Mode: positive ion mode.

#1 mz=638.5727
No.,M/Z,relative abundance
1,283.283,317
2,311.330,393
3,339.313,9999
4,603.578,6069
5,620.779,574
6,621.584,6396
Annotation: Likely inorganic or metal-containing ion. (p = 0.80). RT 23.3 min.

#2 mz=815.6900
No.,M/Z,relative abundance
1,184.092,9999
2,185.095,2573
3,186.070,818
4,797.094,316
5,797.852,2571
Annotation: Best ion formula, uncertain: C47H94N2O6P+. The selected precursor is its M+2 isotope peak. RT 23.1 min.

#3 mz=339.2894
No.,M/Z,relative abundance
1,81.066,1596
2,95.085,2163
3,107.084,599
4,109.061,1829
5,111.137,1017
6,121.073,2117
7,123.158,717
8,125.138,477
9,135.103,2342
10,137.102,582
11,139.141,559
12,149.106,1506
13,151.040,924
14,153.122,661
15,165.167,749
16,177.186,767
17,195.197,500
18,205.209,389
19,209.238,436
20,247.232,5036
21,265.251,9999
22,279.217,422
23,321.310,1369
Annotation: Best ion formula, uncertain: C21H39O3+. A better scan would help confirm this. RT 23.5 min.

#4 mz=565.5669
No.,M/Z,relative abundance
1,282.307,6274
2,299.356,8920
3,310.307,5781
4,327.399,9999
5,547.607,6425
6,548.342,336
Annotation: Best ion formula, uncertain: C36H73N2O2+. A better scan would help confirm this. Some main peaks are unassigned, so the spectrum may be mixed. RT 22.8 min.

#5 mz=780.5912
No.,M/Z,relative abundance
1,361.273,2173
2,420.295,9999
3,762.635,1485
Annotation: Best ion formula, uncertain: C45H83NO7P+. Likely class: Glycerophospholipids. (p = 0.74). RT 23.1 min.
Peak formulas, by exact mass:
- m/z 361.273 C23H37O3+

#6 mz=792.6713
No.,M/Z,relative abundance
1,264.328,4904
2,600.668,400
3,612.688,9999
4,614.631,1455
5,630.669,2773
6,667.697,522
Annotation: Best ion formula, uncertain: C48H90NO7+. A better scan would help confirm this. Some main peaks are unassigned, so the spectrum may be mixed. RT 23.4 min.

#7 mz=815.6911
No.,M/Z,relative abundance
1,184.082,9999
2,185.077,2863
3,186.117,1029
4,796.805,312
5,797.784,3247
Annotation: Best ion formula, uncertain: C47H94N2O6P+. The selected precursor is its M+2 isotope peak. RT 23.4 min.

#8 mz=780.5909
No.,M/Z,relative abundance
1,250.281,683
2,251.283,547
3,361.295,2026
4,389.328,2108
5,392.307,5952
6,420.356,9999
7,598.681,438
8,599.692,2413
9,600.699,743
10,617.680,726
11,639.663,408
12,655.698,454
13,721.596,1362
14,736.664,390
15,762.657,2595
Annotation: Best ion formula, uncertain: C45H83NO7P+. RT 22.9 min.

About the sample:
Organism: Homo sapiens
MS platform: LTQ Velos ETD
Sample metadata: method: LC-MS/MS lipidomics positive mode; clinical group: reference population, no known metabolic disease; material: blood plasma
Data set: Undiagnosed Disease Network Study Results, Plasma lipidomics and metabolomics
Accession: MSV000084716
